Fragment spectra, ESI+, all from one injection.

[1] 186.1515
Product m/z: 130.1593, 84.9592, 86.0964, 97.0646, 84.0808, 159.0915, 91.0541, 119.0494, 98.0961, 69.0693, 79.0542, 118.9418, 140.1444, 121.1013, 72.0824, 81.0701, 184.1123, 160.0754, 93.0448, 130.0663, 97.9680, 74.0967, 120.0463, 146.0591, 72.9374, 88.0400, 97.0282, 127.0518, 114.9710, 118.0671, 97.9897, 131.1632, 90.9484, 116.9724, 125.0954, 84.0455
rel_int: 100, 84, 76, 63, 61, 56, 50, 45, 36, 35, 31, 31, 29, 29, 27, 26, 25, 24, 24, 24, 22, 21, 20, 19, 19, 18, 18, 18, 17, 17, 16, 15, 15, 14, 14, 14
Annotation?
Ion formula probably C10H20NO2+. This scan alone may not settle the call. (p = 0.77). RT 1262 s.
Annotated peaks: 69.0693 C5H9+ | 74.0967 C4H12N+ | 79.0542 C6H7+ | 81.0701 C6H9+ | 84.0808 C5H10N+ | 86.0964 C5H12N+ | 88.0400 C3H6NO2+ (loss of C7H14) | 91.0541 C7H7+ (loss of C3H13NO2) | 97.0282 C5H5O2+ (loss of C5H15N) | 97.0646 C6H9O+ (loss of C4H11NO) | 98.0961 C6H12N+ (loss of C4H8O2) | 121.1013 C9H13+ (loss of CH7NO2) | 125.0954 C8H13O+ (loss of C2H7NO) | 130.1593 C8H20N+ (loss of C2O2) | 140.1444 C9H18N+ (loss of CH2O2)

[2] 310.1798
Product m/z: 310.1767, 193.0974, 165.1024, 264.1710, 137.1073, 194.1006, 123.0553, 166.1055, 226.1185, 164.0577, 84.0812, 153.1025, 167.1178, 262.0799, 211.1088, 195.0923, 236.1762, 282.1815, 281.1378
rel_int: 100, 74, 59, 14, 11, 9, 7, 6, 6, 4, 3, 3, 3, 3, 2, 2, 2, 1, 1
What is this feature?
C15H24N3O4+; most likely C15H23N3O4 as [M+H]+. No structure assigned. Likely class: Carboxylic acids and derivatives. (p = 0.84). RT 1263 s.
Annotated peaks: 84.0812 C5H10N+ | 123.0553 C6H7N2O+ | 137.1073 C8H13N2+ | 153.1025 C8H13N2O+ | 165.1024 C9H13N2O+ | 193.0974 C10H13N2O2+ | 226.1185 C10H16N3O3+ (loss of C5H8O) | 264.1710 C14H22N3O2+ (loss of CH2O2) | 310.1767 C15H24N3O4+ precursor

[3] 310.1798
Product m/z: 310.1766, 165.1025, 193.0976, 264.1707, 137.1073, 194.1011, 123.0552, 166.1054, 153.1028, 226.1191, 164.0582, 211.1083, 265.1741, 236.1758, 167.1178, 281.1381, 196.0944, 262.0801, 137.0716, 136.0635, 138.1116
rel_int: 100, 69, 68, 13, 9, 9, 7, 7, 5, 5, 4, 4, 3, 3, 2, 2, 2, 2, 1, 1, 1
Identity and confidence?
C15H24N3O4+; most likely C15H23N3O4 as [M+H]+. No structure assigned. Likely class: Carboxylic acids and derivatives. (p = 0.85). RT 1266 s.
Annotated peaks: 123.0552 C6H7N2O+ | 137.1073 C8H13N2+ | 153.1028 C8H13N2O+ | 165.1025 C9H13N2O+ | 193.0976 C10H13N2O2+ | 211.1083 C10H15N2O3+ (loss of C5H9NO) | 226.1191 C10H16N3O3+ (loss of C5H8O) | 264.1707 C14H22N3O2+ (loss of CH2O2) | 310.1766 C15H24N3O4+ precursor

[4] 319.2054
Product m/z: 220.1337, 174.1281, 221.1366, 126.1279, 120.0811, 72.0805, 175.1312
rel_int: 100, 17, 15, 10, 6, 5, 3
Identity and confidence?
Ion formula probably C18H27N2O3+. (p = 0.54). RT 1266 s.
Annotated peaks: 72.0805 C4H10N+ | 120.0811 C8H10N+ | 126.1279 C8H16N+ | 174.1281 C12H16N+ | 220.1337 C13H18NO2+ (loss of C5H9NO)

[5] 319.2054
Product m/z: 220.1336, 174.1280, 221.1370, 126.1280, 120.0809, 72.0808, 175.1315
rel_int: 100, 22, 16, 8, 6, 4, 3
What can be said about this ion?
Ion formula probably C18H27N2O3+. (p = 0.54). RT 1267 s.
Annotated peaks: 120.0809 C8H10N+ | 126.1280 C8H16N+ | 174.1280 C12H16N+ | 220.1336 C13H18NO2+ (loss of C5H9NO)

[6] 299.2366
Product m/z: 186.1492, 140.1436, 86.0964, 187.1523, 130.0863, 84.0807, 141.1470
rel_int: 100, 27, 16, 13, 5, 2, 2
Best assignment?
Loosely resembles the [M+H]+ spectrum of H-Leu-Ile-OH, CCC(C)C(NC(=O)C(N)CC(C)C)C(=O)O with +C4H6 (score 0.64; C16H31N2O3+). Candidate ion formulas, none certain: C16H31N2O3+, score 0.75. The first would be C16H30N2O3 as [M+H]+. If C16H31N2O3+: fragment formulas: 186.1492 C10H20NO2+, 140.1436 C9H18N+, 130.0863 C6H12NO2+, 86.0964 C5H12N+. RT 1267 s.

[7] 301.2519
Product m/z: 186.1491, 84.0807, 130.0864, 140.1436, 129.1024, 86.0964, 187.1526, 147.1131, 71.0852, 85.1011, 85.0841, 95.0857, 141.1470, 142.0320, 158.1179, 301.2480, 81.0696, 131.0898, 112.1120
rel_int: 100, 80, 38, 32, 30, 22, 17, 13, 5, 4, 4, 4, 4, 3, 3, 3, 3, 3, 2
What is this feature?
Tentatively Lys-C10:0, CCCCCCCCCC(=O)NC(CCCCN)C(=O)O or a related isomer (C16H32N2O3, [M+H]+). The call may need more than this one scan. (p = 0.51). RT 1271 s.
Possible structures for C16H32N2O3 [M+H]+ (probability): Lys-C10:0, CCCCCCCCCC(=O)NC(CCCCN)C(=O)O: 0.40 | something else: 0.60
Annotated peaks: 71.0852 C5H11+ | 84.0807 C5H10N+ | 85.1011 C6H13+ | 86.0964 C5H12N+ | 129.1024 C6H13N2O+ | 130.0864 C6H12NO2+ | 140.1436 C9H18N+ | 147.1131 C6H15N2O2+ | 186.1491 C10H20NO2+ | 301.2480 C16H33N2O3+ precursor

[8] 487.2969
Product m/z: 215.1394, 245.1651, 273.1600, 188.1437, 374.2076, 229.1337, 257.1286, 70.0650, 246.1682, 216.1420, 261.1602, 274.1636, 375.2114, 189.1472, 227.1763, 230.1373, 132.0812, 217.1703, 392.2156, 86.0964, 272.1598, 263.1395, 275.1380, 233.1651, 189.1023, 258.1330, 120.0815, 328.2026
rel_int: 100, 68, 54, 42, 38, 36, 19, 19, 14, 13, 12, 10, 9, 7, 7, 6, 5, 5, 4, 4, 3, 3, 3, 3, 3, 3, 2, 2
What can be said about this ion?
C26H39N4O5+; most likely C26H38N4O5 as [M+H]+. No structure assigned. This scan alone may not settle the call. (p = 0.71). RT 1271 s.
Annotated peaks: 70.0650 C4H8N+ | 132.0812 C9H10N+ | 188.1437 C13H18N+ | 215.1394 C10H19N2O3+ | 217.1703 C14H21N2+ | 227.1763 C12H23N2O2+ | 229.1337 C14H17N2O+ | 245.1651 C15H21N2O+ | 257.1286 C15H17N2O2+ | 261.1602 C15H21N2O2+ | 273.1600 C16H21N2O2+ | 374.2076 C20H28N3O4+

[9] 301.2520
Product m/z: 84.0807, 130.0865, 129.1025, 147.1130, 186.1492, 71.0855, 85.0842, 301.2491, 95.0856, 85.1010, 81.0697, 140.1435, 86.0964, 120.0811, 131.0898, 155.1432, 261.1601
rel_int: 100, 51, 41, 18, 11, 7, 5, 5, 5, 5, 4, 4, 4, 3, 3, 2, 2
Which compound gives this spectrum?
Tentatively Lys-C10:0, CCCCCCCCCC(=O)NC(CCCCN)C(=O)O (C16H32N2O3, [M+H]+). Likely class: Carboxylic acids and derivatives. (p = 0.65). RT 1273 s.
Possible structures for C16H32N2O3 [M+H]+ (probability): Lys-C10:0, CCCCCCCCCC(=O)NC(CCCCN)C(=O)O: 0.65 | something else: 0.35
Annotated peaks: 71.0855 C5H11+ | 81.0697 C6H9+ | 84.0807 C5H10N+ | 85.1010 C6H13+ | 95.0856 C7H11+ | 129.1025 C6H13N2O+ | 130.0865 C6H12NO2+ | 147.1130 C6H15N2O2+ | 186.1492 C10H20NO2+ | 301.2491 C16H33N2O3+ precursor

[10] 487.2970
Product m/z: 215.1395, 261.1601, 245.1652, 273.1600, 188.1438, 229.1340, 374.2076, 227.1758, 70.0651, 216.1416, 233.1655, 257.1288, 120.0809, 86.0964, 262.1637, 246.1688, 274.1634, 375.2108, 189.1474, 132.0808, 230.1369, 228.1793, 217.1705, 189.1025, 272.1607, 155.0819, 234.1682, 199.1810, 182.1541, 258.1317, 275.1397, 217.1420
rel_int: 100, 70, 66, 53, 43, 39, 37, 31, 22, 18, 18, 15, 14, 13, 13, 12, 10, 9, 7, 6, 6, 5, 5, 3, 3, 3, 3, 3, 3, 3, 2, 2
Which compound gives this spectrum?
C26H39N4O5+; most likely C26H38N4O5 as [M+H]+. No structure assigned. This scan alone may not settle the call. (p = 0.73). RT 1274 s.
Annotated peaks: 70.0651 C4H8N+ | 86.0964 C5H12N+ | 120.0809 C8H10N+ | 132.0808 C9H10N+ | 188.1438 C13H18N+ | 215.1395 C10H19N2O3+ | 217.1705 C14H21N2+ | 227.1758 C12H23N2O2+ | 229.1340 C14H17N2O+ | 233.1655 C14H21N2O+ | 245.1652 C15H21N2O+ | 257.1288 C15H17N2O2+ | 261.1601 C15H21N2O2+ | 273.1600 C16H21N2O2+ | 374.2076 C20H28N3O4+

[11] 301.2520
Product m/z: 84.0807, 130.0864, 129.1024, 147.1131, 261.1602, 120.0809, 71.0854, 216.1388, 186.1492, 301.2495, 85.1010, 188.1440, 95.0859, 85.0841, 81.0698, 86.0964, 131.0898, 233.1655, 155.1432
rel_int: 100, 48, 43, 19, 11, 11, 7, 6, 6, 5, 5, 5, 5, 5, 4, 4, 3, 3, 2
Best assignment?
Tentatively Lys-C10:0, CCCCCCCCCC(=O)NC(CCCCN)C(=O)O (C16H32N2O3, [M+H]+). Likely class: Carboxylic acids and derivatives. (p = 0.64). RT 1275 s.
Possible structures for C16H32N2O3 [M+H]+ (probability): Lys-C10:0, CCCCCCCCCC(=O)NC(CCCCN)C(=O)O: 0.64 | something else: 0.36
Annotated peaks: 71.0854 C5H11+ | 81.0698 C6H9+ | 84.0807 C5H10N+ | 85.1010 C6H13+ | 95.0859 C7H11+ | 120.0809 C8H10N+ | 129.1024 C6H13N2O+ | 130.0864 C6H12NO2+ | 147.1131 C6H15N2O2+ | 186.1492 C10H20NO2+ | 188.1440 C13H18N+ | 301.2495 C16H33N2O3+ precursor

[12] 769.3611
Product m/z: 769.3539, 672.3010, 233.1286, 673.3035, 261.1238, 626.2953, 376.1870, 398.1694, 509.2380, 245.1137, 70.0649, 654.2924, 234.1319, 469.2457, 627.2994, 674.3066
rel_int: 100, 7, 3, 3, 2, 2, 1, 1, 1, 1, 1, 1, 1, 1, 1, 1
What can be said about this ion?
C39H50N6NaO9+; most likely C39H50N6O9 as [M+Na]+. No structure assigned. (p = 0.80). RT 1278 s.
Annotated peaks: 70.0649 C4H8N+ | 233.1286 C13H17N2O2+ | 245.1137 C10H17N2O5+ | 261.1238 C14H17N2O3+ | 376.1870 C19H26N3O5+ | 398.1694 C19H25N3NaO5+ | 626.2953 C33H41N5NaO6+ | 769.3539 C39H50N6NaO9+ precursor

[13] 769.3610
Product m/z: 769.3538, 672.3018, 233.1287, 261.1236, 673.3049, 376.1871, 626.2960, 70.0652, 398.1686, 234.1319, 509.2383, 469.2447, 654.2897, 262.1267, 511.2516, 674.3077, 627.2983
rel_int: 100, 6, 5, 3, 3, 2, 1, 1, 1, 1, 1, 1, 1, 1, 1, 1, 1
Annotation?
C39H50N6NaO9+; most likely C39H50N6O9 as [M+Na]+. No structure assigned. (p = 0.80). RT 1280 s.
Annotated peaks: 70.0652 C4H8N+ | 233.1287 C13H17N2O2+ | 261.1236 C14H17N2O3+ | 376.1871 C19H26N3O5+ | 654.2897 C34H41N5NaO7+ | 769.3538 C39H50N6NaO9+ precursor

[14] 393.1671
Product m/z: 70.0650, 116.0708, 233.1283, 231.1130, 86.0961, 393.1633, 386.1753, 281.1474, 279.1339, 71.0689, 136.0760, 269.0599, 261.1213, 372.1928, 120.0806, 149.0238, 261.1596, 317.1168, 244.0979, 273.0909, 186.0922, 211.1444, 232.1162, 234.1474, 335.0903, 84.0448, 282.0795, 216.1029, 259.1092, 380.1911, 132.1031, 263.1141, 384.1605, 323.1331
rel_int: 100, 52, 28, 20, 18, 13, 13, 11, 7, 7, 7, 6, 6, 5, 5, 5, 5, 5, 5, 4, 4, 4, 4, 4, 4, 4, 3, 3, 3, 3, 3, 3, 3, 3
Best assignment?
Small ions: 136.0760 C8H10NO+, 120.0806 C8H10N+, 116.0708 C5H10NO2+, 86.0961 C5H12N+, 70.0650 C4H8N+. RT 1281 s.

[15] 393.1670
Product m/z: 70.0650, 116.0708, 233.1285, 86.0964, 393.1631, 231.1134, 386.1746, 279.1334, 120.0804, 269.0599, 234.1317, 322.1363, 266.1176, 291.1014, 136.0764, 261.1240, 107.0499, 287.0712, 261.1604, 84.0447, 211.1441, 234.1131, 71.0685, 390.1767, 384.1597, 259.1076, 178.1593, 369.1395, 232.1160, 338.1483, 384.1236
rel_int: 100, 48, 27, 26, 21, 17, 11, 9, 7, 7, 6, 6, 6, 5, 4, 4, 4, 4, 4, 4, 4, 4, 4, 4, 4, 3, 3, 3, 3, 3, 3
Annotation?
Small ions: 120.0804 C8H10N+, 116.0708 C5H10NO2+, 86.0964 C5H12N+, 70.0650 C4H8N+. RT 1283 s.

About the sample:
MS platform: maXis
Preparation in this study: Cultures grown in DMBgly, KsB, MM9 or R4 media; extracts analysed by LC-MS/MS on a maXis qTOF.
Run type: medium control
Medium: MM9
Data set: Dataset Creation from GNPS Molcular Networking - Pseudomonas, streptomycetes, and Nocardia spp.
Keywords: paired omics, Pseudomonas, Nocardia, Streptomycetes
